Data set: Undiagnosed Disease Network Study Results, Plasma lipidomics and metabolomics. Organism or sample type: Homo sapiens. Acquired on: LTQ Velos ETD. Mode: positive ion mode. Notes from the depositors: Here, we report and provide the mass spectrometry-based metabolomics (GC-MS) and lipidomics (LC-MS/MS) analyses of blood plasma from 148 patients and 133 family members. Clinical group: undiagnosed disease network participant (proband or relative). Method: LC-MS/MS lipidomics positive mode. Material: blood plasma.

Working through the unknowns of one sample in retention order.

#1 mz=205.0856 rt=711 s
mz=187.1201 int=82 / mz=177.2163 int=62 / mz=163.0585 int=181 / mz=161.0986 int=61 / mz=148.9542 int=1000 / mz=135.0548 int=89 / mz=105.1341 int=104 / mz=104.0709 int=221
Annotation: Best ion formula, uncertain: C12H13O3+. A better scan would help confirm this. Some main peaks are unassigned, so the spectrum may be mixed.

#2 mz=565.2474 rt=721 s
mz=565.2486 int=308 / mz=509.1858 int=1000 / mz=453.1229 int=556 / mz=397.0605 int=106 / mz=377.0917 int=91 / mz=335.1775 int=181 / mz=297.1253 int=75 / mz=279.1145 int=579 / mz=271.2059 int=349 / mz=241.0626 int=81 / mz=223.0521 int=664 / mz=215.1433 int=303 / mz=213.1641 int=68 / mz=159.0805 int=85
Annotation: Best ion formula, uncertain: C29H43O7P2+.
Peak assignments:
159.0805 C11H11O+
213.1641 C16H21+
215.1433 C15H19O+
223.0521 C11H12O3P+
241.0626 C11H14O4P+
271.2059 C19H27O+
279.1145 C15H20O3P+
297.1253 C15H22O4P+
335.1775 C19H28O3P+
377.0917 C15H23O7P2+
397.0605 C17H19O7P2+
453.1229 C21H27O7P2+
509.1858 C25H35O7P2+ loss of C4H8
565.2486 C29H43O7P2+ (precursor)

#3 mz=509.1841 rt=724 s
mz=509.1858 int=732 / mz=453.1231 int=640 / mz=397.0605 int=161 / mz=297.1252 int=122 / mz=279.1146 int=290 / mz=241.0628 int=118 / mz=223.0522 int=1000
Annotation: Likely metal adduct ion.

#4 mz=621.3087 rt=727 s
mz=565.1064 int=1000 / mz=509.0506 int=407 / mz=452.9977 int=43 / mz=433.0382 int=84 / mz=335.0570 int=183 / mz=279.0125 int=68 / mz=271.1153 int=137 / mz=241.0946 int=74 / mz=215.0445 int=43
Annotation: The ion is C33H51O7P2+. A better scan would help confirm this. Some main peaks are unassigned, so the spectrum may be mixed.

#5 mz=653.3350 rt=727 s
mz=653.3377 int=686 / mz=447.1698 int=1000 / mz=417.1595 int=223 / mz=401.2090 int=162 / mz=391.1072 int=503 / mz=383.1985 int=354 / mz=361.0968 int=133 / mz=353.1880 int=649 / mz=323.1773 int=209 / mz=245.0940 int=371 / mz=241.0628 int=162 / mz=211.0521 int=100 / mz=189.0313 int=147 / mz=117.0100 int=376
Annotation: Best ion formula, uncertain: C34H55O8P2+.
Peak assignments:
189.0313 C7H10O4P+
211.0521 C10H12O3P+
241.0628 C11H14O4P+
245.0940 C11H18O4P+
323.1773 C18H28O3P+
353.1880 C19H30O4P+
361.0968 C15H23O6P2+
383.1985 C20H32O5P+
391.1072 C16H25O7P2+
417.1595 C19H31O6P2+
447.1698 C20H33O7P2+
653.3377 C34H55O8P2+ (precursor)

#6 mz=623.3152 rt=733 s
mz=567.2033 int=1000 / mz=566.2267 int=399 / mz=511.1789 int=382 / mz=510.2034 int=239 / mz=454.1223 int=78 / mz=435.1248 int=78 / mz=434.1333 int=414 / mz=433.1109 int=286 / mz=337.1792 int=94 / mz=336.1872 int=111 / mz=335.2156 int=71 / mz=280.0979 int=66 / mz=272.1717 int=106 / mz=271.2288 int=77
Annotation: Best ion formula, uncertain: C33H51O7P2+. The selected precursor is its M+2 isotope peak.

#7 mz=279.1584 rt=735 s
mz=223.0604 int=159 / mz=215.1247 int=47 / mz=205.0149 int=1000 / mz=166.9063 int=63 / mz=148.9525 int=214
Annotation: The ion is C16H23O4+. A better scan would help confirm this. Some main peaks are unassigned, so the spectrum may be mixed.

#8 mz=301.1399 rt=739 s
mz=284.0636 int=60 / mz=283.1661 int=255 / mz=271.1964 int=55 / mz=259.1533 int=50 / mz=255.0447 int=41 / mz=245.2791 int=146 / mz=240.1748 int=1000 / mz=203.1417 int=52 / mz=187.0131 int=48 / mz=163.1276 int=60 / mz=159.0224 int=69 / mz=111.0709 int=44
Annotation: Best ion formula, uncertain: C16H22NaO4+. A better scan would help confirm this.
